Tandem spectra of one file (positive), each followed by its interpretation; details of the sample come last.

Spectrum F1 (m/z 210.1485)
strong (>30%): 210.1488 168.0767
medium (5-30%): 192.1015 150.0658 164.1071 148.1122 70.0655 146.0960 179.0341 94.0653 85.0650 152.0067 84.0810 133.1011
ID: Ion formula probably C12H20NO2+. Eluted at 102 s.
Annotated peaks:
- 70.0655 C4H8N+ loss of C8H12O2
- 84.0810 C5H10N+ loss of C7H10O2
- 85.0650 C5H9O+ loss of C7H11NO
- 94.0653 C6H8N+ loss of C6H12O2
- 146.0960 C10H12N+ loss of C2H8O2
- 148.1122 C10H14N+ loss of C2H6O2
- 164.1071 C10H14NO+ loss of C2H6O
- 210.1488 precursor

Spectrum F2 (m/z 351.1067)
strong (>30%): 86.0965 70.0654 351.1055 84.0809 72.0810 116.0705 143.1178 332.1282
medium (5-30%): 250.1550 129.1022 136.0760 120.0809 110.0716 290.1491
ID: Fragments with one fitting formula: 136.0760 C8H10NO+, 120.0809 C8H10N+, 116.0705 C5H10NO2+, 86.0965 C5H12N+, 84.0809 C5H10N+, 72.0810 C4H10N+, 70.0654 C4H8N+. Commonly read as 136.0760 (tyrosine immonium), 120.0809 (phenylalanine immonium), 86.0965 (leucine or isoleucine immonium), though other structures fit. Ranked ion formulas (unconfirmed): C11H20N4O7P+ (score 0.09, explains 85%). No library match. Eluted at 111 s.

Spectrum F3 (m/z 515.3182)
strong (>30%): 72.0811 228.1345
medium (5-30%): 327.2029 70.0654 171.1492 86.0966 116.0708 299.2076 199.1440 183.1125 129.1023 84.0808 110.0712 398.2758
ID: Likely formula C23H42N6O7 ([M+H]+, ion C23H43N6O7+). Eluted at 114 s.
Ranked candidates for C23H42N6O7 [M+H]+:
- CC(NC(=O)C(NC(=O)C(C)NC(=O)CNC(=O)C(NC(=O)C(N)C(C)C)C(C)C)C(C)C)C(=O)O (in silico): 13%
- not listed: 87%
Annotated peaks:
- 70.0654 C4H8N+
- 72.0811 C4H10N+
- 84.0808 C5H10N+
- 86.0966 C5H12N+
- 110.0712 C5H8N3+
- 116.0708 C5H10NO2+
- 129.1023 C6H13N2O+
- 171.1492 C9H19N2O+
- 183.1125 C9H15N2O2+
- 199.1440 C10H19N2O2+
- 228.1345 C10H18N3O3+
- 299.2076 C14H27N4O3+
- 327.2029 C15H27N4O4+ loss of C8H16N2O3
- 398.2758 C19H36N5O4+ loss of C4H7NO3

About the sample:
Organism: Mus musculus
Acquired on: Q Exactive
Study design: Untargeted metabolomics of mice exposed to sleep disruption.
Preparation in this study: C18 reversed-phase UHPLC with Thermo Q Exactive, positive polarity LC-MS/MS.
This injection: method: C18 reversed-phase UHPLC, positive mode, Q Exactive; strain: C57BL/6N; treatment: sleep disruption (group not specified)
Study: ONR MouseStudy
Tags: Sleep disruption
Repository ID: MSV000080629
